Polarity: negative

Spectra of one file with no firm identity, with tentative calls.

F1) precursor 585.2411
> 181.1599; 5 (C12H21O-)
> 183.1753; 100 (C12H23O-)
> 185.1909; 40
> 229.1806; 4
> 257.1759; 5 (C14H25O4-)
> 265.1473; 4
> 278.1354; 11 (C19H17FN-)
> 297.1533; 5
> 393.3707; 3
> 397.1721; 19 (C26H22FN2O-)
> 521.2239; 14
Annotation: [M+HCOO]- of C33H33FN2O4, probably atorvastatin lactone, CC(C)c1c(C(=O)Nc2ccccc2)c(-c2ccccc2)c(-c2ccc(F)cc2)n1CCC1CC(O)CC(=O)O1. Likely class: Pyrroles. (p = 0.89).
Chance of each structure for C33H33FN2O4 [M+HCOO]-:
0.89 atorvastatin lactone, CC(C)c1c(C(=O)Nc2ccccc2)c(-c2ccccc2)c(-c2ccc(F)cc2)n1CCC1CC(O)CC(=O)O1
0.11 other

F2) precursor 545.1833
> 183.0124; 4
> 183.1752; 100 (C12H23O-)
> 185.1911; 44 (C12H25O-)
> 229.1809; 4 (C13H25O3-)
> 257.1765; 8
> 297.1540; 7
> 329.1555; 7
> 397.1721; 12
> 413.1772; 17
> 433.1825; 6
> 521.2238; 17
> 545.1843; 40 (C26H32F3O7S- (precursor))
Annotation: [M+HCOO]- of C25H31F3O5S, probably Fluticasone propionate, CCC(=O)OC1(C(=O)SCF)C(C)CC2C3CC(F)C4=CC(=O)C=CC4(C)C3(F)C(O)CC21C. Likely class: Steroids and steroid derivatives. (p = 0.81).
Chance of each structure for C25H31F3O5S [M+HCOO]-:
0.81 Fluticasone propionate, CCC(=O)OC1(C(=O)SCF)C(C)CC2C3CC(F)C4=CC(=O)C=CC4(C)C3(F)C(O)CC21C
0.19 other

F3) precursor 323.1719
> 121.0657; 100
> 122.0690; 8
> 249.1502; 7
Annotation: Formula candidates: C14H27O8- 0.62.

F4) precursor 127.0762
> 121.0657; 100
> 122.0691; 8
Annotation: Ion formula probably C7H11O2-. Some main peaks are unassigned, so the spectrum may be mixed.

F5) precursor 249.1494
> 121.0657; 100 (C8H9O-)
> 122.0691; 8
> 249.1497; 8 (C15H21O3- (precursor))
Annotation: Likely Gemfibrozil, Cc1ccc(C)c(OCCCC(C)(C)C(=O)O)c1 or a close isomer (C15H22O3, [M-H]-). (p = 0.78).
Chance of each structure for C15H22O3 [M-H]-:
0.30 Gemfibrozil, Cc1ccc(C)c(OCCCC(C)(C)C(=O)O)c1
0.06 7-(2,5-dimethylphenoxy)heptanoic acid, Cc1ccc(C)c(OCCCCCCC(=O)O)c1
0.64 other

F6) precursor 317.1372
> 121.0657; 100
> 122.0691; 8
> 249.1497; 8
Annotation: No annotation.

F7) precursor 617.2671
> 112.9852; 7
> 131.0139; 11
> 183.1756; 15 (C12H23O-)
> 218.0317; 11 (C7H8NO7-)
> 219.0292; 12 (C11H7O5-)
> 262.0345; 4
> 278.1341; 82
> 311.1697; 17
> 323.1722; 7
> 350.9898; 3
> 397.1731; 100 (C26H22FN2O-)
> 453.1991; 50
> 521.2255; 27 (C33H30FN2O3- (C2H8O4 lost))
> 617.2702; 20 (C35H38FN2O7- (precursor))
Annotation: C35H38FN2O7-; most likely C35H39FN2O7 as [M-H]-. No structure assigned. Likely class: Pyrroles. (p = 0.88)

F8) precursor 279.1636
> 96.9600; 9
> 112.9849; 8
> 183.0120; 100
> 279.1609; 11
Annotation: Ion formula probably C13H27O4S-. Some main peaks are unassigned, so the spectrum may be mixed.
